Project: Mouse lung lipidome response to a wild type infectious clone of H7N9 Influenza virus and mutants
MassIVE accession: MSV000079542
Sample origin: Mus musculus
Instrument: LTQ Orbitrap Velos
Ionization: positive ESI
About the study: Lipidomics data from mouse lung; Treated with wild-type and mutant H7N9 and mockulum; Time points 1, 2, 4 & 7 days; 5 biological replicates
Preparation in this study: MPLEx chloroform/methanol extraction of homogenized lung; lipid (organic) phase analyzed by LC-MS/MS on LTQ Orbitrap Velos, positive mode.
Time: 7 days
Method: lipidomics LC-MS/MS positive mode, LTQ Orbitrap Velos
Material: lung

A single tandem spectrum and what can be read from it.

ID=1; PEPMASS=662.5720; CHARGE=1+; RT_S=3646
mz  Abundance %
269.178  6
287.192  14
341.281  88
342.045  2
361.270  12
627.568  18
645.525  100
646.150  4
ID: The ion is C41H76NO5+. A better scan would help confirm this. Some main peaks are unassigned, so the spectrum may be mixed.
